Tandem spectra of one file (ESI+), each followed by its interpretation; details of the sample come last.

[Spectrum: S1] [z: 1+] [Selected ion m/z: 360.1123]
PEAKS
mz:61.029 ab:27.5 C2H5O2+; mz:85.029 ab:100.0 C4H5O2+
mz:86.097 ab:18.3; mz:91.039 ab:19.7 C3H7O3+
mz:97.029 ab:39.2 C5H5O2+; mz:120.081 ab:42.5
mz:121.084 ab:30.8; mz:127.039 ab:25.3 C6H7O3+
mz:145.049 ab:29.1 C6H9O4+; mz:166.086 ab:18.3 C9H12NO2+
//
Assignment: Tentative composition C11H22NO12+. It comes off at 2.1 min.

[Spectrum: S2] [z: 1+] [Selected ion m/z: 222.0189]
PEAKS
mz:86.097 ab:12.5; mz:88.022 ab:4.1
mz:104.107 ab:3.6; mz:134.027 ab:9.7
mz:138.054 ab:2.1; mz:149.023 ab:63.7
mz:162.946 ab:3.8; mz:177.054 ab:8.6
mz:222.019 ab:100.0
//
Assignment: Tentative composition C5H13KNO4S+. Another ion of the same compound would help confirm this. It comes off at 1.8 min.

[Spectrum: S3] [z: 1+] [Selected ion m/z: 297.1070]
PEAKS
mz:70.029 ab:51.7 C3H4NO+; mz:104.107 ab:50.1
mz:106.050 ab:16.8 C3H8NO3+; mz:118.086 ab:27.0 C5H12NO2+
mz:136.075 ab:100.0 C8H10NO+; mz:149.024 ab:16.0 C8H5O3+
mz:165.054 ab:66.0 C9H9O3+; mz:182.081 ab:55.0 C9H12NO3+
mz:184.063 ab:42.3 C11H8N2O+•; mz:251.101 ab:49.7 C12H15N2O4+ (loss of CH2O2)
//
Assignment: Tentatively NC(CC(=O)NC(Cc1ccc(O)cc1)C(=O)O)C(=O)O or a related isomer (C13H16N2O6, [M+H]+). It comes off at 2.0 min.
Structure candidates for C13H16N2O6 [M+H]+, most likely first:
  0.17 NC(CC(=O)NC(Cc1ccc(O)cc1)C(=O)O)C(=O)O
  0.13 Aspartyltyrosine, NC(CC(=O)O)C(=O)NC(Cc1ccc(O)cc1)C(=O)O
  0.70 none of these

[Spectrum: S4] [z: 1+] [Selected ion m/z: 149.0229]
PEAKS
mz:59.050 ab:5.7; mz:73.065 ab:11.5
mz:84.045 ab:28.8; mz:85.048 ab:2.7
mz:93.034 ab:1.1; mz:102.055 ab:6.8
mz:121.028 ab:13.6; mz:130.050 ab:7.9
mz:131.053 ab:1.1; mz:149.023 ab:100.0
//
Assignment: Tentative composition C8H5O3+. It comes off at 2.2 min.

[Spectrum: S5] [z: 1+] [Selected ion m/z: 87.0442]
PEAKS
mz:57.034 ab:10.3 C3H5O+ (loss of CH2O); mz:59.050 ab:10.3 C3H7O+ (loss of CO)
mz:69.034 ab:74.7 C4H5O+ (loss of H2O); mz:70.066 ab:4.9
mz:87.044 ab:100.0 precursor
//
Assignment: Ion C4H7O2+, likely [M+H]+ of C4H6O2; structure open. It comes off at 2.0 min.

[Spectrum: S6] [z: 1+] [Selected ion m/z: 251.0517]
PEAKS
mz:57.034 ab:45.4 C3H5O+; mz:59.050 ab:22.8 C3H7O+
mz:69.034 ab:100.0 C4H5O+; mz:99.044 ab:83.6 C5H7O2+
mz:117.055 ab:60.2 C5H9O3+; mz:135.065 ab:58.9 C5H11O4+
mz:138.055 ab:45.8; mz:149.023 ab:74.5
mz:153.075 ab:16.9 C5H13O5+ (loss of H3PO4); mz:172.060 ab:29.2
//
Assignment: Tentative composition C5H16O9P+. Another ion of the same compound would help confirm this. It comes off at 2.1 min.

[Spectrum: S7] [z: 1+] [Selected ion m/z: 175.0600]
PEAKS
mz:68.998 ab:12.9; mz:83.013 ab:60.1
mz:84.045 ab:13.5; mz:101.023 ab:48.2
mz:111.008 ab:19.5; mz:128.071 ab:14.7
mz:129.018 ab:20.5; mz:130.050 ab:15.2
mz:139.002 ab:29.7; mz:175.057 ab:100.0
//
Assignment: Precursor loses C2H6O to 129.018. Small ions: 130.050 C5H8NO3+, 129.018 C5H5O4+, 101.023 C4H5O3+, 84.045 C4H6NO+, 83.013 C4H3O2+. It comes off at 2.0 min.

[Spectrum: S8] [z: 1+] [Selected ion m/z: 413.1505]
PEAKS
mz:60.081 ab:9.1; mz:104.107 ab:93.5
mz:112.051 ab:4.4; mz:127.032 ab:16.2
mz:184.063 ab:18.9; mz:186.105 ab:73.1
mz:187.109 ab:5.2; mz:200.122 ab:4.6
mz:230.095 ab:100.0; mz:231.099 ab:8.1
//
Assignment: Small ions: 104.107 C5H14NO+, 60.081 C3H10N+. It comes off at 1.7 min.

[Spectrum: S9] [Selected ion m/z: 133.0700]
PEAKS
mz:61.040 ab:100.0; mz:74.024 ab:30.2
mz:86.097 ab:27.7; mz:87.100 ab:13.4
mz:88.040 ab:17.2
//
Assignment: Not annotated. It comes off at 1.8 min.

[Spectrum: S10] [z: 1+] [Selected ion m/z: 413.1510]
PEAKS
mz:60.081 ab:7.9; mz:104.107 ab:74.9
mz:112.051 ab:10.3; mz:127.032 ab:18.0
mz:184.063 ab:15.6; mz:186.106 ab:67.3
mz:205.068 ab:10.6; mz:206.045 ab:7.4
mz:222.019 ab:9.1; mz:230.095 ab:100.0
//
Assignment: Small ions: 104.107 C5H14NO+, 60.081 C3H10N+. It comes off at 1.9 min.

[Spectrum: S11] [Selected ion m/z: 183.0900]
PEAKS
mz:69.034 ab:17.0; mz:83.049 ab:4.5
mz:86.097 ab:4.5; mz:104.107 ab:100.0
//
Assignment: Small ions: 104.107 C5H14NO+. It comes off at 1.9 min.

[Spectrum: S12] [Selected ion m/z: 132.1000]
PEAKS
mz:61.040 ab:37.9; mz:69.070 ab:4.7 C5H9+ (loss of CH5NO2)
mz:86.097 ab:100.0 C5H12N+ (loss of CH2O2); mz:87.100 ab:4.5
mz:132.102 ab:11.0 precursor
//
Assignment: Ion C6H14NO2+, likely [M+H]+ of C6H13NO2; structure open. It comes off at 1.8 min.
Structure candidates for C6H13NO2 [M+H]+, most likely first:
  0.18 Isoleucine, CCC(C)C(N)C(=O)O
  0.08 Leucine, CC(C)CC(N)C(=O)O
  0.05 Norleucine, CCCCC(N)C(=O)O
  0.69 none of these

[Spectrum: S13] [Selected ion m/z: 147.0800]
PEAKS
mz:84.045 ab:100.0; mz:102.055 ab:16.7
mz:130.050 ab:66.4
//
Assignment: No annotation. It comes off at 1.7 min.

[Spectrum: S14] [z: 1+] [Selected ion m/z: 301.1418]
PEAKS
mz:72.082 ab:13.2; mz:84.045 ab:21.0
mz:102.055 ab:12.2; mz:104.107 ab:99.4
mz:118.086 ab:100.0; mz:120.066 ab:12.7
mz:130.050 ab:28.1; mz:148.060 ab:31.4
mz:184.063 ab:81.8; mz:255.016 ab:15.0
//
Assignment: Small ions: 120.066 C4H10NO3+, 118.086 C5H12NO2+, 104.107 C5H14NO+, 102.055 C4H8NO2+, 84.045 C4H6NO+. It comes off at 1.8 min.

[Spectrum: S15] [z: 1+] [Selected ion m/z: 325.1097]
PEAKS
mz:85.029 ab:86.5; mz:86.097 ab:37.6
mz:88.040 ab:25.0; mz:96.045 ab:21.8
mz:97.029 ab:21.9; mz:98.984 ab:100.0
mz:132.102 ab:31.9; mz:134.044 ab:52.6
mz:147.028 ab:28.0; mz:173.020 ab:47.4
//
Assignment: Small ions: 97.029 C5H5O2+, 96.045 C5H6NO+, 88.040 C3H6NO2+, 86.097 C5H12N+, 85.029 C4H5O2+. It comes off at 2.0 min.

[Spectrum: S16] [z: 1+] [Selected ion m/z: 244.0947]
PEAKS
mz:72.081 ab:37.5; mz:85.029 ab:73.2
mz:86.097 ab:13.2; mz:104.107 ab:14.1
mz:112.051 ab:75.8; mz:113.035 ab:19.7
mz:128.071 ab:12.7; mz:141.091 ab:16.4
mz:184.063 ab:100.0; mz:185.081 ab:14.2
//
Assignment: Small ions: 128.071 C6H10NO2+, 113.035 C4H5N2O2+, 104.107 C5H14NO+, 86.097 C5H12N+, 85.029 C4H5O2+, 72.081 C4H10N+. It comes off at 1.8 min.

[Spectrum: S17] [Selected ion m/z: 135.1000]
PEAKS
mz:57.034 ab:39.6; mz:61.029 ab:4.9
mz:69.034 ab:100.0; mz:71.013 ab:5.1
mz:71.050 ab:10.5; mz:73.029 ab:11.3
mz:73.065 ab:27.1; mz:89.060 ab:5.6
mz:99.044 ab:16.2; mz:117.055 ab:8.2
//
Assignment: Small ions: 89.060 C4H9O2+. It comes off at 1.8 min.

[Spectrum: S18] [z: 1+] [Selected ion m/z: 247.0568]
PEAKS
mz:85.029 ab:21.9 C4H5O2+; mz:97.028 ab:3.2
mz:98.984 ab:100.0 H4O4P+; mz:150.055 ab:5.3
mz:173.020 ab:25.7 C3H10O6P+ (loss of C3H6O2); mz:187.096 ab:5.3
mz:200.091 ab:13.2
//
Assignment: Tentatively glycero-3-phospho-(1'-glycerol), O=P(O)(OCC(O)CO)OCC(O)CO (C6H15O8P, [M+H]+). It comes off at 2.1 min.
Structure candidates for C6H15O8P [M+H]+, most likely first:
  0.53 glycero-3-phospho-(1'-glycerol), O=P(O)(OCC(O)CO)OCC(O)CO
  0.07 bis(1,3-dihydroxypropan-2-yl) hydrogen phosphate, O=P(O)(OC(CO)CO)OC(CO)CO
  0.04 O=P(O)(OCC(O)CO)OC(CO)CO
  0.36 none of these

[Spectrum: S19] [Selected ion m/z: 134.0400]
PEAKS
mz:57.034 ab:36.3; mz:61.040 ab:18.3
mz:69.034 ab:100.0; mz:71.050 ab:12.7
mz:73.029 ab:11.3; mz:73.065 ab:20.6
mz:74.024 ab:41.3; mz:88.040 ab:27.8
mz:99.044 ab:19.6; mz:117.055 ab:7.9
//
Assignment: Small ions: 73.065 C4H9O+, 73.029 C3H5O2+, 71.050 C4H7O+, 57.034 C3H5O+. It comes off at 1.8 min.

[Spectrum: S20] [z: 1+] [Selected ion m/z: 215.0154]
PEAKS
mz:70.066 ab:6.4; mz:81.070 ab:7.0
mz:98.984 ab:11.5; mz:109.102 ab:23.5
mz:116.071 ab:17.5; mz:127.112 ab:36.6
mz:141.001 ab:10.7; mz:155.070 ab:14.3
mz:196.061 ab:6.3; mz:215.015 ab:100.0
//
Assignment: Not annotated. It comes off at 2.1 min.

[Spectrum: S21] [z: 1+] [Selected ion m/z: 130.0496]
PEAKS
mz:84.045 ab:100.0 C4H6NO+ (loss of CH2O2); mz:84.081 ab:8.5
mz:85.029 ab:3.2; mz:130.050 ab:23.1 precursor
//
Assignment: Ion formula C5H8NO3+; adduct and structure open. It comes off at 1.9 min.
Structure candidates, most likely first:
  0.30 glutamic acid, NC(CCC(=O)O)C(=O)O as [M+H-H2O]+
  0.04 Pyroglutamic acid, O=C1CCC(C(=O)O)N1 as [M+H]+
  0.66 none of these

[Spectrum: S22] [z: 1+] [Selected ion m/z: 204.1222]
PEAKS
mz:60.045 ab:4.6 C2H6NO+; mz:60.081 ab:14.5 C3H10N+
mz:85.029 ab:100.0 C4H5O2+; mz:126.055 ab:7.5 C6H8NO2+ (loss of C3H10O2)
mz:138.055 ab:24.0 C7H8NO2+ (loss of C2H10O2); mz:144.065 ab:7.4 C6H10NO3+ (loss of C3H8O)
mz:145.049 ab:9.8 C6H9O4+ (loss of C3H9N); mz:149.023 ab:24.1
mz:186.075 ab:5.0; mz:204.122 ab:47.6 precursor
//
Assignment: Tentatively Acetylcarnitine, CC(=O)OC(CC(=O)O)C[N+](C)(C)C or a related isomer (C9H18NO4, [M]+). Likely class: Fatty Acyls. It comes off at 2.1 min.
Structure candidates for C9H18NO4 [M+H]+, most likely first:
  0.30 Acetylcarnitine, CC(=O)OC(CC(=O)O)C[N+](C)(C)C
  0.70 none of these

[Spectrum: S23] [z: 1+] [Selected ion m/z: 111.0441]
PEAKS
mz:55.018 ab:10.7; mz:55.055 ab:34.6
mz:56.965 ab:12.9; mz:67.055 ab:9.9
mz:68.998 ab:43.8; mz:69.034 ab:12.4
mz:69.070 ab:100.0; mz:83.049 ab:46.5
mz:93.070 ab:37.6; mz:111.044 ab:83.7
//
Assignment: Ion C6H7O2+, likely [M+H]+ of C6H6O2; structure open. It comes off at 2.0 min.

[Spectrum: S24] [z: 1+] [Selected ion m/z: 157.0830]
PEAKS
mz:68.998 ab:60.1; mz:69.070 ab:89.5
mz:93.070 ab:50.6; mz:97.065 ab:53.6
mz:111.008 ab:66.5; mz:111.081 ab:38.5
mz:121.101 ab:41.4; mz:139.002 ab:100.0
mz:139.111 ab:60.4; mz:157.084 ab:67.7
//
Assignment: Tentative composition C6H14NaO3+. This scan alone may not settle the call. Much of the strong signal is not assigned to this ion. It comes off at 1.9 min.

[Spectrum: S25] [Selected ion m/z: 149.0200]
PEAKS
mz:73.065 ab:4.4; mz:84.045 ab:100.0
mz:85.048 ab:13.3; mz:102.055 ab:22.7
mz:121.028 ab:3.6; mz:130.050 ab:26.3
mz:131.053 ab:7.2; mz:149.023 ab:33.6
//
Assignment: Tentative composition C6H6NaO3+. Another ion of the same compound would help confirm this. Much of the strong signal is not assigned to this ion. It comes off at 1.8 min.

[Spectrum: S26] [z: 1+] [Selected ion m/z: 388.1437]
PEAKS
mz:61.029 ab:35.6 C2H5O2+; mz:71.013 ab:51.2 C3H3O2+
mz:85.029 ab:100.0 C4H5O2+; mz:91.039 ab:27.1 C3H7O3+
mz:97.029 ab:45.8 C5H5O2+; mz:145.049 ab:45.7 C6H9O4+
mz:155.033 ab:30.1 C7H7O4+; mz:173.044 ab:41.2 C7H9O5+
mz:184.063 ab:28.9; mz:206.045 ab:57.8 C10H8NO4+
//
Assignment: Tentative composition C13H26NO12+. It comes off at 2.0 min.

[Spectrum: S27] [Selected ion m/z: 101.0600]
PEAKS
mz:55.055 ab:84.5 C4H7+ (loss of CH2O2); mz:56.050 ab:14.7
mz:57.034 ab:26.6 C3H5O+ (loss of C2H4O); mz:59.050 ab:41.1 C3H7O+ (loss of C2H2O)
mz:74.060 ab:6.3; mz:74.097 ab:6.1
mz:83.050 ab:100.0 C5H7O+ (loss of H2O); mz:84.045 ab:47.7
mz:85.029 ab:59.6 C4H5O2+ (loss of CH4); mz:101.060 ab:58.0 precursor
//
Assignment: Ion C5H9O2+, likely [M+H]+ of C5H8O2; structure open. It comes off at 2.1 min.
Structure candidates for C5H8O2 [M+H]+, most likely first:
  0.11 5-valerolactone, O=C1CCCCO1
  0.09 2(3H)-Furanone, dihydro-3-methyl-, (R)-, CC1CCOC1=O
  0.05 CC1COC(=O)C1
  0.03 Gamma-Valerolactone, CC1CCC(=O)O1
  0.03 Tiglic acid, CC=C(C)C(=O)O
  0.69 none of these

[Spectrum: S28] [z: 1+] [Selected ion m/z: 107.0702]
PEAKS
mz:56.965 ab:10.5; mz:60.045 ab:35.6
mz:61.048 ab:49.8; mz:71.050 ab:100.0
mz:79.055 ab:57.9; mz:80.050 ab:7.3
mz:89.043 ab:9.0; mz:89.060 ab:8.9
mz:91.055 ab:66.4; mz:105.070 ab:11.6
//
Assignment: Ion C4H11O3+, likely [M+H]+ of C4H10O3; structure open. Much of the strong signal is not assigned to this ion. It comes off at 1.7 min.

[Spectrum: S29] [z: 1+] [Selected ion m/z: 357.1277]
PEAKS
mz:70.029 ab:31.2 C3H4NO+; mz:84.045 ab:35.4 C4H6NO+
mz:130.049 ab:45.2 C5H8NO3+; mz:148.060 ab:59.8 C5H10NO4+
mz:175.058 ab:45.4; mz:179.070 ab:65.1 C10H11O3+
mz:184.063 ab:32.9 C11H8N2O+•; mz:205.067 ab:100.0
mz:206.045 ab:92.2 C10H8NO4+; mz:237.054 ab:58.8
//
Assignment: Tentative composition C15H21N2O8+. It comes off at 1.9 min.

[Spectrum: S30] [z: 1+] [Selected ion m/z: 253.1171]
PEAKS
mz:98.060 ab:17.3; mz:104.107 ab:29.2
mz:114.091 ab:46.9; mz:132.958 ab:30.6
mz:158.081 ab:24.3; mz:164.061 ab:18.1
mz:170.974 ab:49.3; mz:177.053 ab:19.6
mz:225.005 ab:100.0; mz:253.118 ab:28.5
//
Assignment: Ion formula C12H17N2O4+; adduct and structure open. This scan alone may not settle the call. It comes off at 1.8 min.

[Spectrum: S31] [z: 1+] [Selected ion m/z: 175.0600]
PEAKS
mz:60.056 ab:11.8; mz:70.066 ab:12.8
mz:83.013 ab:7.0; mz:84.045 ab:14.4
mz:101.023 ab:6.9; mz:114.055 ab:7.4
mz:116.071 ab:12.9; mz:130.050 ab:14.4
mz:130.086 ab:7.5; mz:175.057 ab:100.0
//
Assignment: Small ions: 130.050 C5H8NO3+, 114.055 C5H8NO2+, 101.023 C4H5O3+, 84.045 C4H6NO+, 83.013 C4H3O2+, 70.066 C4H8N+. It comes off at 1.8 min.

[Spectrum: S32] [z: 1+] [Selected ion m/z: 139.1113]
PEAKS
mz:68.998 ab:72.4; mz:69.034 ab:33.5 C4H5O+ (loss of C5H10)
mz:69.070 ab:36.0 C5H9+ (loss of C4H6O); mz:83.050 ab:100.0 C5H7O+ (loss of C4H8)
mz:87.044 ab:47.7; mz:93.070 ab:55.6 C7H9+ (loss of C2H6O)
mz:98.984 ab:31.9; mz:111.008 ab:34.8
mz:121.101 ab:45.0 C9H13+ (loss of H2O); mz:139.111 ab:56.4 precursor
//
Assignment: Ion C9H15O+, likely [M+H]+ of C9H14O; structure open. It comes off at 2.0 min.
Structure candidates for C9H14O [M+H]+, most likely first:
  0.04 Isophorone, CC1=CC(=O)CC(C)(C)C1
  0.04 7-methylocta-1,6-dien-3-one, C=CC(=O)CCC=C(C)C
  0.03 Trans,cis-2,6-Nonadienal, CCC=CCCC=CC=O
  0.89 none of these

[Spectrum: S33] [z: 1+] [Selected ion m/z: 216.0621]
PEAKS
mz:62.061 ab:50.1 C2H8NO+; mz:69.070 ab:100.0 C5H9+
mz:72.081 ab:35.6 C4H10N+; mz:98.985 ab:26.6 H4O4P+
mz:111.044 ab:38.0; mz:111.117 ab:72.9
mz:116.071 ab:36.7 C5H10NO2+ (loss of H5O4P); mz:127.112 ab:50.1
mz:155.070 ab:74.8; mz:173.080 ab:67.9
//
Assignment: Tentatively glycerol-3-phosphoethanolamine, NCCOP(=O)(O)OCC(O)CO (C5H14NO6P, [M+H]+). It comes off at 1.9 min.
Structure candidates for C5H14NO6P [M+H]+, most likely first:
  0.69 glycerol-3-phosphoethanolamine, NCCOP(=O)(O)OCC(O)CO
  0.31 none of these

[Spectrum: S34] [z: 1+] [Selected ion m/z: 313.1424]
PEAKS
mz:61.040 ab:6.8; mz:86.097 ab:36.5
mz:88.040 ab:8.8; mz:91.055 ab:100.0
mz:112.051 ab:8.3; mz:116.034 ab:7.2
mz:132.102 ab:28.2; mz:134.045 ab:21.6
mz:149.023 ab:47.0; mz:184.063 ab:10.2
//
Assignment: Small ions: 132.102 C6H14NO2+, 91.055 C7H7+, 88.040 C3H6NO2+, 86.097 C5H12N+. It comes off at 1.8 min.

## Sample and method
Listed for the study as a whole: Bacteria, Fungi
Instrument: Q Exactive Plus
Preparation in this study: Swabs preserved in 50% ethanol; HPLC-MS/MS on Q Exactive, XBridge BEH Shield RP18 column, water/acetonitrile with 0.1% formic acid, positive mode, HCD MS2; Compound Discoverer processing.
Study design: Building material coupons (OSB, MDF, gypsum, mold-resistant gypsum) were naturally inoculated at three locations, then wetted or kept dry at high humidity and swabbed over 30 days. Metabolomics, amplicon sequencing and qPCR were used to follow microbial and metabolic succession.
Material: building material coupon swab
Setting: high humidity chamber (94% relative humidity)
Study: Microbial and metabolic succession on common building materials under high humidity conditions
Keywords: metabolomics, built environment
